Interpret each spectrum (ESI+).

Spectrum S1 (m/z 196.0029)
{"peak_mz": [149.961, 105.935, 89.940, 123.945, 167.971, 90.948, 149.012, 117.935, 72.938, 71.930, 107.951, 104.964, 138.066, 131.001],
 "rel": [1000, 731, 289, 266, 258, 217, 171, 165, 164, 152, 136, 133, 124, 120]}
Likely inorganic or metal-containing ion. (p = 0.80). Retention 14.2 min.

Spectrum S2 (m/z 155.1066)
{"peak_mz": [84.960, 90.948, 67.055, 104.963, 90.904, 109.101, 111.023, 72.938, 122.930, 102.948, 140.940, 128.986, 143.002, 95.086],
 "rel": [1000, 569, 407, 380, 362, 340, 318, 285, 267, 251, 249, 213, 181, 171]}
C9H15O2+; most likely C9H14O2 as [M+H]+. No structure assigned. Much of the strong signal is not assigned to this ion. Retention 14.1 min.

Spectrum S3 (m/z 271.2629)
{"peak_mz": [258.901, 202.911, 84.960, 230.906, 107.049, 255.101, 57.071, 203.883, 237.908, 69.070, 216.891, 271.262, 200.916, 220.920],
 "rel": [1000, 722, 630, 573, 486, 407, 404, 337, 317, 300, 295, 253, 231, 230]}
C17H35O2+; most likely C17H34O2 as [M+H]+. No structure assigned. Much of the strong signal is not assigned to this ion. Retention 14.8 min.

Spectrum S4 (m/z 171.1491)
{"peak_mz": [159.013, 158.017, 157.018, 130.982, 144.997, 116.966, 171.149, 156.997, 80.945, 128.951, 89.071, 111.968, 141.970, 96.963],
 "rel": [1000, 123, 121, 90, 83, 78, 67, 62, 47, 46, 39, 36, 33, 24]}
Ion formula probably C9H19N2O+. The call may need more than this one scan. Much of the strong signal is not assigned to this ion. Retention 14.2 min.

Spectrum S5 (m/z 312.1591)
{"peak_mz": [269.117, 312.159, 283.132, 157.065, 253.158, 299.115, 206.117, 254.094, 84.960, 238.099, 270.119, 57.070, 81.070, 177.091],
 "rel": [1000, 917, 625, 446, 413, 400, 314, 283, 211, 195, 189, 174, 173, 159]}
C19H22NO3+; most likely C19H21NO3 as [M+H]+. No structure assigned. (p = 0.74). Retention 14.9 min.
Possible structures for C19H21NO3 [M+H]+ (probability): Pronuciferine, COc1cc2c3c(c1OC)C1(C=CC(=O)C=C1)CC3N(C)CC2: 17% | other: 83%
Fragment ions: m/z 312.159 C19H22NO3+ (precursor) | m/z 283.132 C18H19O3+ | m/z 269.117 C17H17O3+ | m/z 254.094 C16H14O3+• | m/z 238.099 C16H14O2+• | m/z 206.117 C12H16NO2+ | m/z 177.091 C11H13O2+ | m/z 157.065 C11H9O+ | m/z 81.070 C6H9+ | m/z 57.070 C4H9+

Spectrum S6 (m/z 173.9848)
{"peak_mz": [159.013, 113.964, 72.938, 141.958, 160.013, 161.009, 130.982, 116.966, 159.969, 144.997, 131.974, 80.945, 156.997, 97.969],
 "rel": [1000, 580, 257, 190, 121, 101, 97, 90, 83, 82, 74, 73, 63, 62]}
Likely inorganic or metal-containing ion. (p = 0.80). Retention 14.7 min.

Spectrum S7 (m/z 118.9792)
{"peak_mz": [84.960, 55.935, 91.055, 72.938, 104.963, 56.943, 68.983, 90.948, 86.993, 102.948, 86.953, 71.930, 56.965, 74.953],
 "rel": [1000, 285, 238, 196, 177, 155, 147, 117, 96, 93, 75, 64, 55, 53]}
Likely inorganic or metal-containing ion. (p = 0.80). Retention 14.1 min.

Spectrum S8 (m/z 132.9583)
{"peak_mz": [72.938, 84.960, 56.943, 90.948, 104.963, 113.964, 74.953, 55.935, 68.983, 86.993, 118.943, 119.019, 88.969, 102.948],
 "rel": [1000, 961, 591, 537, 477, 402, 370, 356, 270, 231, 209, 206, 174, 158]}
Likely inorganic or metal-containing ion. (p = 0.80). Retention 14.2 min.

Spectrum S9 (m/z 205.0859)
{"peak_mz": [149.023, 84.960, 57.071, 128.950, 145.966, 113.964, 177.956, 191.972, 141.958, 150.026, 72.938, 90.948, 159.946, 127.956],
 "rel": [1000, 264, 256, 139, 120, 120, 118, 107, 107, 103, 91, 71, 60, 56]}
Ion formula probably C12H13O3+. (p = 0.78). Retention 14.2 min.
Possible structures (probability): Monobutyl phthalate, CCCCOC(=O)c1ccccc1C(=O)O as [M+H-H2O]+: 15% | 5-tert-butyl-2-benzofuran-1,3-dione, CC(C)(C)c1ccc2c(c1)C(=O)OC2=O as [M+H]+: 5% | other: 80%
Fragment ions: m/z 149.023 C8H5O3+ | m/z 57.071 C4H9+

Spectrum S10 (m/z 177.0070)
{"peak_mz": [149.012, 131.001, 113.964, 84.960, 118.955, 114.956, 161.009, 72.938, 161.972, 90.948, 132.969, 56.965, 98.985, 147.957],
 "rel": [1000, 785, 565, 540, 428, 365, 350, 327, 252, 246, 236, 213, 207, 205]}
Likely inorganic or metal-containing ion. (p = 0.65). Retention 14.8 min.

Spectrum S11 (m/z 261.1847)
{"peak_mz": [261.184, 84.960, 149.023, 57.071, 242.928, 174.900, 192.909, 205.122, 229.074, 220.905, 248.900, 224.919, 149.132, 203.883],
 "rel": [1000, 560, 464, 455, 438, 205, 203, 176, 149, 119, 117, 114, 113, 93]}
Ion formula probably C17H25O2+. The call may need more than this one scan. Retention 14.7 min.

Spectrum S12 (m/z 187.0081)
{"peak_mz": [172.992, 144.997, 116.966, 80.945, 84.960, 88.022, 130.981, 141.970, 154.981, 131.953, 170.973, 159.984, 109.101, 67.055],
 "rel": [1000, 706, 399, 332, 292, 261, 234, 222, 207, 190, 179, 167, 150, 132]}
Likely inorganic or metal-containing ion. (p = 0.80). Retention 14.1 min.

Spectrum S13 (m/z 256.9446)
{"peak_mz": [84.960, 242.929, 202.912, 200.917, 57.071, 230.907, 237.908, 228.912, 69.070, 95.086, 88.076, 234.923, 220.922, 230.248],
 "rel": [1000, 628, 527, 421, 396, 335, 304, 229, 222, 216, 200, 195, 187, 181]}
No confident match or formula. Retention 14.7 min.

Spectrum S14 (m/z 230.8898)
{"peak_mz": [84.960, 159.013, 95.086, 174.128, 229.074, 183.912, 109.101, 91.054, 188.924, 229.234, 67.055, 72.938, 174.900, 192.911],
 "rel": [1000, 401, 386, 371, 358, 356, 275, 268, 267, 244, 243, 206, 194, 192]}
No annotation. Retention 14.2 min.

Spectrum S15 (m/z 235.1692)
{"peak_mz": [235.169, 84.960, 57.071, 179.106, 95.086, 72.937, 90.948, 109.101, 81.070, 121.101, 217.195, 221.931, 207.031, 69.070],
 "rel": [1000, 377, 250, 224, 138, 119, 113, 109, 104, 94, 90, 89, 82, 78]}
The ion is C15H23O2+. Retention 14.7 min.

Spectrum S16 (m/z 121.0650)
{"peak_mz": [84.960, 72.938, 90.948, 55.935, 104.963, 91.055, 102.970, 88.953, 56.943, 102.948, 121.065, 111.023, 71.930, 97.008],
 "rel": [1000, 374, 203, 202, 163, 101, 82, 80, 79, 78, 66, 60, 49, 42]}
Ion formula probably C8H9O+. The call may need more than this one scan. Much of the strong signal is not assigned to this ion. Retention 14.1 min.

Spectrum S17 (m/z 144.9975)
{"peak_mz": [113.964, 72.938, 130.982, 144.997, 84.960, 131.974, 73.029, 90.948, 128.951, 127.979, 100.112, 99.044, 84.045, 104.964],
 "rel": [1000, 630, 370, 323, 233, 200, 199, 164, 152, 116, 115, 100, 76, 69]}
Likely inorganic or metal-containing ion. (p = 0.80). Retention 14.1 min.

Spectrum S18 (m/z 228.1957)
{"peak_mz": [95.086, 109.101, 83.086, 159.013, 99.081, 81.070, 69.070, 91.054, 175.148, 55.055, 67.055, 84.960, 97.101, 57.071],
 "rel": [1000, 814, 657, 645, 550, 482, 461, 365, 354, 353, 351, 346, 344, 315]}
C13H26NO2+; most likely C13H22O2 as [M+NH4]+. No structure assigned. (p = 0.84). Retention 14.1 min.
Fragment ions: m/z 175.148 C13H19+ | m/z 109.101 C8H13+ | m/z 99.081 C6H11O+ | m/z 97.101 C7H13+ | m/z 95.086 C7H11+ | m/z 91.054 C7H7+ | m/z 83.086 C6H11+ | m/z 81.070 C6H9+ | m/z 69.070 C5H9+ | m/z 67.055 C5H7+ | m/z 57.071 C4H9+ | m/z 55.055 C4H7+

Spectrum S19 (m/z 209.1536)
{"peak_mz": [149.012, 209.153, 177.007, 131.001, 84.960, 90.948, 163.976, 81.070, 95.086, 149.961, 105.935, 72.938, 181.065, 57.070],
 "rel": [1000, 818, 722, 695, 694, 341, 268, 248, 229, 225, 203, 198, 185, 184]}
C13H21O2+; most likely C13H20O2 as [M+H]+. No structure assigned. Much of the strong signal is not assigned to this ion. Retention 14.8 min.

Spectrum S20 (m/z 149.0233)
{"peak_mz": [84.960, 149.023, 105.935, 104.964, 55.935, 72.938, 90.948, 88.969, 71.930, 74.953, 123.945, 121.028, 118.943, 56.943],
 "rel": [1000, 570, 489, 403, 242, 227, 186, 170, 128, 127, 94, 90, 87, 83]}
Likely inorganic or metal-containing ion. (p = 0.80). Retention 14.1 min.

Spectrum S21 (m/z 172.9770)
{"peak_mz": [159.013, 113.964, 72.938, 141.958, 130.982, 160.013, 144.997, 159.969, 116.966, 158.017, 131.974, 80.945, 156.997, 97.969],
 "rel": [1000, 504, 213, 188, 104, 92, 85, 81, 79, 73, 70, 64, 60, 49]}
Likely inorganic or metal-containing ion. (p = 0.80). Retention 14.9 min.

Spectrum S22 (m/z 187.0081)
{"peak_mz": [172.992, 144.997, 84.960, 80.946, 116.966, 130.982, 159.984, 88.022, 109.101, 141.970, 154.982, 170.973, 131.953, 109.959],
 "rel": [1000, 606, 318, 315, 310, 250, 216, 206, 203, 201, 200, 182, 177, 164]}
Likely inorganic or metal-containing ion. (p = 0.80). Retention 14.8 min.

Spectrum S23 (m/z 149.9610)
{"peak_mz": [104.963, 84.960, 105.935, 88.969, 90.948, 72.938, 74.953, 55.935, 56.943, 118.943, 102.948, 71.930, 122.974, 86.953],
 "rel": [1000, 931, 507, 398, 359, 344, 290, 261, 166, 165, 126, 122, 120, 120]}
Likely inorganic or metal-containing ion. (p = 0.80). Retention 14.2 min.

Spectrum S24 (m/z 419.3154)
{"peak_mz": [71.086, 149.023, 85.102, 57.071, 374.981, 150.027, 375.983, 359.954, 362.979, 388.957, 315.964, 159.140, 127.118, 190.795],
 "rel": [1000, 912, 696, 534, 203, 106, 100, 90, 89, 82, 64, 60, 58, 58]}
C26H43O4+; most likely C26H42O4 as [M+H]+. No structure assigned. (p = 0.96). Retention 14.8 min.
Possible structures for C26H42O4 [M+H]+ (probability): Diisononyl phthalate, CC(C)CCCCCCOC(=O)c1ccccc1C(=O)OCCCCCCC(C)C: 30% | Bis(3,5,5-trimethylhexyl) phthalate, CC(CCOC(=O)c1ccccc1C(=O)OCCC(C)CC(C)(C)C)CC(C)(C)C: 5% | bis(2,4-dimethylheptyl) benzene-1,2-dicarboxylate, CCCC(C)CC(C)COC(=O)c1ccccc1C(=O)OCC(C)CC(C)CCC: 3% | other: 62%
Fragment ions: m/z 149.023 C8H5O3+ | m/z 85.102 C6H13+ | m/z 71.086 C5H11+ | m/z 57.071 C4H9+

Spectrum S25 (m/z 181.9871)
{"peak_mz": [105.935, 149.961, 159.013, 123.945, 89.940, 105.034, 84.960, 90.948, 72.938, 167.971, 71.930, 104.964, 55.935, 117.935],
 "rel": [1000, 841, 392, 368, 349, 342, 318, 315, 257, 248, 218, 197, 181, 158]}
Likely inorganic or metal-containing ion. (p = 0.80). Retention 14.7 min.

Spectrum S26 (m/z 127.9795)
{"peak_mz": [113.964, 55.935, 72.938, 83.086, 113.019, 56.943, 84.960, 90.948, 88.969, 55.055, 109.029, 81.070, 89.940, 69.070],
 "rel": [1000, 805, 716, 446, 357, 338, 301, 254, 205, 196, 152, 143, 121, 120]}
Likely iron adduct ion: FeC3H6NO+. (p = 0.97). Retention 14.7 min.

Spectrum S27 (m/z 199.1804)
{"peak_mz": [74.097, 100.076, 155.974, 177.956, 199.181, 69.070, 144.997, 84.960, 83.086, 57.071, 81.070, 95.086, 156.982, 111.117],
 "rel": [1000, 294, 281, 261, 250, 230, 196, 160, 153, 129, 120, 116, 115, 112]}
Ion formula probably C11H23N2O+. (p = 0.67). Retention 14.1 min.
Fragment ions: m/z 199.181 C11H23N2O+ (precursor) | m/z 111.117 C8H15+ | m/z 100.076 C5H10NO+ | m/z 95.086 C7H11+ | m/z 83.086 C6H11+ | m/z 81.070 C6H9+ | m/z 74.097 C4H12N+ | m/z 69.070 C5H9+ | m/z 57.071 C4H9+

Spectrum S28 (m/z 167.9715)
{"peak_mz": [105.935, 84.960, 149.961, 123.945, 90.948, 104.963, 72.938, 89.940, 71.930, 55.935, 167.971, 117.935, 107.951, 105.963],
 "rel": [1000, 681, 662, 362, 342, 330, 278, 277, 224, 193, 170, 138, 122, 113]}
Likely inorganic or metal-containing ion. (p = 0.80). Retention 14.1 min.

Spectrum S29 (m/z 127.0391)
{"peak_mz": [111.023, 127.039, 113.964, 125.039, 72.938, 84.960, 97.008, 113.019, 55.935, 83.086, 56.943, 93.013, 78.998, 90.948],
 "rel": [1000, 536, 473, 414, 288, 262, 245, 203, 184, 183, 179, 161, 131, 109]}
Ion formula probably C6H7O3+. The call may need more than this one scan. Much of the strong signal is not assigned to this ion. Retention 14.2 min.

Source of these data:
Sample origin: Nelumbo nucifera
MS platform: Q Exactive
Study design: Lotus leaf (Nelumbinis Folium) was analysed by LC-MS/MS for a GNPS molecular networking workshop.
Method: Q Exactive
Material: leaf
Title: Workshop molecular network
MassIVE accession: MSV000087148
